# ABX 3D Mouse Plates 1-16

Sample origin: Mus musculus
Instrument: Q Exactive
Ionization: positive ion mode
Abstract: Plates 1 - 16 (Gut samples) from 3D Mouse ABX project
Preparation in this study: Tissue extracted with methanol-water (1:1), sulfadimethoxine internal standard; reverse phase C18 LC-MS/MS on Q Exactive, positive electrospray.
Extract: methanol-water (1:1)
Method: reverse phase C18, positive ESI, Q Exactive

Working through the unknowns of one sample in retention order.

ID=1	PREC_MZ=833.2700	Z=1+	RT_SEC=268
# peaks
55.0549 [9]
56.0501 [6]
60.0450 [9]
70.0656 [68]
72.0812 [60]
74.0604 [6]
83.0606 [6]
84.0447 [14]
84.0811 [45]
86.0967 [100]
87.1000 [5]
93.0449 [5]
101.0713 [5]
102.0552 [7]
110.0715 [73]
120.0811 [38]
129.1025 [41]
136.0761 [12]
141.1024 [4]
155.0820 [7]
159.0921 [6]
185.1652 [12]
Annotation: By mass alone: 159.0921 C10H11N2+, 155.0820 C7H11N2O2+, 136.0761 C8H10NO+, 129.1025 C6H13N2O+, 120.0811 C8H10N+, 110.0715 C5H8N3+, 102.0552 C4H8NO2+, 86.0967 C5H12N+, 84.0811 C5H10N+, 84.0447 C4H6NO+, 83.0606 C4H7N2+, 74.0604 C3H8NO+, 72.0812 C4H10N+, 70.0656 C4H8N+, 60.0450 C2H6NO+, 56.0501 C3H6N+, 55.0549 C4H7+. No confident formula. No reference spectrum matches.

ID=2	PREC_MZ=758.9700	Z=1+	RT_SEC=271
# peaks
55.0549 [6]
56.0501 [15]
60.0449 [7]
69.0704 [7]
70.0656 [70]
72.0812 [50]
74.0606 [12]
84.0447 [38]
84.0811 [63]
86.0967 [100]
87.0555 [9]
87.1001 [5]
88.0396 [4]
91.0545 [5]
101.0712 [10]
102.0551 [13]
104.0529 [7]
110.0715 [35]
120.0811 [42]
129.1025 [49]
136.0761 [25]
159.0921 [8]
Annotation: By mass alone: 159.0921 C10H11N2+, 136.0761 C8H10NO+, 129.1025 C6H13N2O+, 120.0811 C8H10N+, 110.0715 C5H8N3+, 102.0551 C4H8NO2+, 101.0712 C4H9N2O+, 91.0545 C7H7+, 87.0555 C3H7N2O+, 86.0967 C5H12N+, 84.0811 C5H10N+, 84.0447 C4H6NO+, 74.0606 C3H8NO+, 72.0812 C4H10N+, 70.0656 C4H8N+, 69.0704 C5H9+, 60.0449 C2H6NO+, 56.0501 C3H6N+, 55.0549 C4H7+. No confident formula. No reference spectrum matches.

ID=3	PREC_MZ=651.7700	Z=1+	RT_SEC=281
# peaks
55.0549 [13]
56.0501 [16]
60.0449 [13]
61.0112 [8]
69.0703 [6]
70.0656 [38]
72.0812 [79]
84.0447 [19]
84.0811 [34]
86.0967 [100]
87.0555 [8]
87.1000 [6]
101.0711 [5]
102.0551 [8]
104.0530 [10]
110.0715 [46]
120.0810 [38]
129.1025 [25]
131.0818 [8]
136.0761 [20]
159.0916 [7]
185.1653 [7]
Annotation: By mass alone: 159.0916 C10H11N2+, 136.0761 C8H10NO+, 131.0818 C5H11N2O2+, 129.1025 C6H13N2O+, 120.0810 C8H10N+, 110.0715 C5H8N3+, 102.0551 C4H8NO2+, 101.0711 C4H9N2O+, 87.0555 C3H7N2O+, 86.0967 C5H12N+, 84.0811 C5H10N+, 84.0447 C4H6NO+, 72.0812 C4H10N+, 70.0656 C4H8N+, 69.0703 C5H9+, 60.0449 C2H6NO+, 56.0501 C3H6N+, 55.0549 C4H7+. No confident formula. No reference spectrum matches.

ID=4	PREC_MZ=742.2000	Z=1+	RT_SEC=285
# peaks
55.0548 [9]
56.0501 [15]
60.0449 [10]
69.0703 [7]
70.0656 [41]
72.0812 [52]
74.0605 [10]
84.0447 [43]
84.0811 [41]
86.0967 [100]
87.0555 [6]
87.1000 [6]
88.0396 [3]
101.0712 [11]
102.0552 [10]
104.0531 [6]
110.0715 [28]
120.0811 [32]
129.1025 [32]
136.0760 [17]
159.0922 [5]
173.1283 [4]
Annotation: By mass alone: 159.0922 C10H11N2+, 136.0760 C8H10NO+, 129.1025 C6H13N2O+, 120.0811 C8H10N+, 110.0715 C5H8N3+, 102.0552 C4H8NO2+, 101.0712 C4H9N2O+, 87.0555 C3H7N2O+, 86.0967 C5H12N+, 84.0811 C5H10N+, 84.0447 C4H6NO+, 74.0605 C3H8NO+, 72.0812 C4H10N+, 70.0656 C4H8N+, 69.0703 C5H9+, 60.0449 C2H6NO+, 56.0501 C3H6N+, 55.0548 C4H7+. Candidate ion formulas, none certain: C23H40N3O24+ (score 0.16, explains 95%). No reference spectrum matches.

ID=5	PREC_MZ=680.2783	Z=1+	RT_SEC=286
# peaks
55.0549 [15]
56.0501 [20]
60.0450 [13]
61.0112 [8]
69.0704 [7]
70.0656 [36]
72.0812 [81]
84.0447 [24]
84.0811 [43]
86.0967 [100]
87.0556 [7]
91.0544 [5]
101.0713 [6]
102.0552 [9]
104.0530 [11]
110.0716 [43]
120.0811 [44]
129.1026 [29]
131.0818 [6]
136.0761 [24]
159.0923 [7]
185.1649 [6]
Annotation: By mass alone: 159.0923 C10H11N2+, 136.0761 C8H10NO+, 131.0818 C5H11N2O2+, 129.1026 C6H13N2O+, 120.0811 C8H10N+, 110.0716 C5H8N3+, 102.0552 C4H8NO2+, 101.0713 C4H9N2O+, 87.0556 C3H7N2O+, 86.0967 C5H12N+, 84.0811 C5H10N+, 84.0447 C4H6NO+, 72.0812 C4H10N+, 70.0656 C4H8N+, 69.0704 C5H9+, 60.0450 C2H6NO+, 56.0501 C3H6N+, 55.0549 C4H7+. No confident formula. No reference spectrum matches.

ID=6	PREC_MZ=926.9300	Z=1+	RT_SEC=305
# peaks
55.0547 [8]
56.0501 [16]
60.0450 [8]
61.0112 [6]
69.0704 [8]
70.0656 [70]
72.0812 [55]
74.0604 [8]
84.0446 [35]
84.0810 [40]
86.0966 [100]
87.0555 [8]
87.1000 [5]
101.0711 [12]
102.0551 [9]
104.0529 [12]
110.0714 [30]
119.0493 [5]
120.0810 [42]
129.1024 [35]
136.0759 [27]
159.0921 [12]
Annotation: By mass alone: 159.0921 C10H11N2+, 136.0759 C8H10NO+, 129.1024 C6H13N2O+, 120.0810 C8H10N+, 110.0714 C5H8N3+, 102.0551 C4H8NO2+, 101.0711 C4H9N2O+, 87.0555 C3H7N2O+, 86.0966 C5H12N+, 84.0810 C5H10N+, 84.0446 C4H6NO+, 74.0604 C3H8NO+, 72.0812 C4H10N+, 70.0656 C4H8N+, 69.0704 C5H9+, 60.0450 C2H6NO+, 56.0501 C3H6N+, 55.0547 C4H7+. No confident formula. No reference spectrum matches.

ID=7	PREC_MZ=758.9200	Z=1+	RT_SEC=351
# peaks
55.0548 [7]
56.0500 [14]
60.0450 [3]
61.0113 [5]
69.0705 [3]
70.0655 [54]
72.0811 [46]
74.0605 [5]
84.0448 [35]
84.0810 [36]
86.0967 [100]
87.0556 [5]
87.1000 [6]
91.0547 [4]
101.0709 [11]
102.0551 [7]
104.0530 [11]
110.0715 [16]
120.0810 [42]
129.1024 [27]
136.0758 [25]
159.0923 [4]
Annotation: By mass alone: 136.0758 C8H10NO+, 129.1024 C6H13N2O+, 120.0810 C8H10N+, 110.0715 C5H8N3+, 102.0551 C4H8NO2+, 101.0709 C4H9N2O+, 86.0967 C5H12N+, 84.0810 C5H10N+, 84.0448 C4H6NO+, 72.0811 C4H10N+, 70.0655 C4H8N+, 56.0500 C3H6N+, 55.0548 C4H7+. No confident formula. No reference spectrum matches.

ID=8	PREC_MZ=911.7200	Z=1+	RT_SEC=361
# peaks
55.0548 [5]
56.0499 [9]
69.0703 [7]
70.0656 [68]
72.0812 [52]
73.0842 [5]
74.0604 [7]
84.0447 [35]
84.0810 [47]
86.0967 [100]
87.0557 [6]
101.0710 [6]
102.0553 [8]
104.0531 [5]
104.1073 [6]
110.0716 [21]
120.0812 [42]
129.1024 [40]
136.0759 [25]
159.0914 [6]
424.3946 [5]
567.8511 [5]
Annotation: By mass alone: 159.0914 C10H11N2+, 136.0759 C8H10NO+, 129.1024 C6H13N2O+, 120.0812 C8H10N+, 110.0716 C5H8N3+, 104.1073 C5H14NO+, 102.0553 C4H8NO2+, 101.0710 C4H9N2O+, 87.0557 C3H7N2O+, 86.0967 C5H12N+, 84.0810 C5H10N+, 84.0447 C4H6NO+, 74.0604 C3H8NO+, 72.0812 C4H10N+, 70.0656 C4H8N+, 69.0703 C5H9+, 56.0499 C3H6N+. No confident formula. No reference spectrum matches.

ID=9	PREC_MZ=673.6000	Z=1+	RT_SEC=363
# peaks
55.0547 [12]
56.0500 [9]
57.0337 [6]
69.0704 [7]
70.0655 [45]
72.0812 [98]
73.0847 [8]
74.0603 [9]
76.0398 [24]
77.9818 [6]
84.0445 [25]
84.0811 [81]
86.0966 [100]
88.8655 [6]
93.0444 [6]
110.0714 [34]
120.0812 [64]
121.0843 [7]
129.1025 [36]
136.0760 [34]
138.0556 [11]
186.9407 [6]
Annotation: By mass alone: 138.0556 C7H8NO2+, 136.0760 C8H10NO+, 129.1025 C6H13N2O+, 120.0812 C8H10N+, 110.0714 C5H8N3+, 93.0444 C5H5N2+, 86.0966 C5H12N+, 84.0811 C5H10N+, 84.0445 C4H6NO+, 76.0398 C2H6NO2+, 74.0603 C3H8NO+, 72.0812 C4H10N+, 70.0655 C4H8N+, 69.0704 C5H9+, 57.0337 C3H5O+, 56.0500 C3H6N+, 55.0547 C4H7+. Candidate ion formulas, none certain: C41H77N4O3+ (score 0.09, explains 95%). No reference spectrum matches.

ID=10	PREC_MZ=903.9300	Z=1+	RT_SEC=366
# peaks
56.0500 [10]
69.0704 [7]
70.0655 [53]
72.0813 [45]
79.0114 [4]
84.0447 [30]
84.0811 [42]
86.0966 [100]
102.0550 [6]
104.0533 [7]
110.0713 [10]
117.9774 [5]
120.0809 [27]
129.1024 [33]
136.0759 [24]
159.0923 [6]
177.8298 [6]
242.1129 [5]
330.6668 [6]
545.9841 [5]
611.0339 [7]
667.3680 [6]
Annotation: By mass alone: 159.0923 C10H11N2+, 136.0759 C8H10NO+, 129.1024 C6H13N2O+, 120.0809 C8H10N+, 110.0713 C5H8N3+, 102.0550 C4H8NO2+, 86.0966 C5H12N+, 84.0811 C5H10N+, 84.0447 C4H6NO+, 72.0813 C4H10N+, 70.0655 C4H8N+, 69.0704 C5H9+, 56.0500 C3H6N+. No confident formula. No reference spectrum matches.

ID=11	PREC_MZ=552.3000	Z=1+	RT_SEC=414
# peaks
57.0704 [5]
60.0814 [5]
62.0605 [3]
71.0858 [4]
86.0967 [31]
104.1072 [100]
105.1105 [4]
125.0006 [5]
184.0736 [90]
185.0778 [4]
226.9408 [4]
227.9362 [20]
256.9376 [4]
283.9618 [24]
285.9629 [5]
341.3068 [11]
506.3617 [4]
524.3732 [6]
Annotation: By mass alone: 104.1072 C5H14NO+, 86.0967 C5H12N+. No confident formula. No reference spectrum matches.

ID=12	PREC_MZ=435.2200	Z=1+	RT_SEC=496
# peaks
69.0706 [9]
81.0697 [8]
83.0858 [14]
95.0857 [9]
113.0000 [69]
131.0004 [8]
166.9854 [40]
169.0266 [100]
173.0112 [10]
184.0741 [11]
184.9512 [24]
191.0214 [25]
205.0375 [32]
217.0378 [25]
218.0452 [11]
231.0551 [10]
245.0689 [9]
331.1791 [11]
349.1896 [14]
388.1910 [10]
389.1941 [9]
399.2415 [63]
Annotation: By mass alone: 95.0857 C7H11+, 83.0858 C6H11+, 81.0697 C6H9+, 69.0706 C5H9+. No confident formula. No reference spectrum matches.

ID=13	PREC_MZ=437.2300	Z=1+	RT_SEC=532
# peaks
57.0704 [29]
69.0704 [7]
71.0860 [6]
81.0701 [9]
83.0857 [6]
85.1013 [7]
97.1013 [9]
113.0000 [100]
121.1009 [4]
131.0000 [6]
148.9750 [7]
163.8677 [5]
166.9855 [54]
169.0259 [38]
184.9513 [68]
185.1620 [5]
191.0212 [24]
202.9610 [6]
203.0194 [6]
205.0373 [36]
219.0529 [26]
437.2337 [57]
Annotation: By mass alone: 97.1013 C7H13+, 85.1013 C6H13+, 83.0857 C6H11+, 81.0701 C6H9+, 71.0860 C5H11+, 69.0704 C5H9+, 57.0704 C4H9+. No confident formula. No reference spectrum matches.
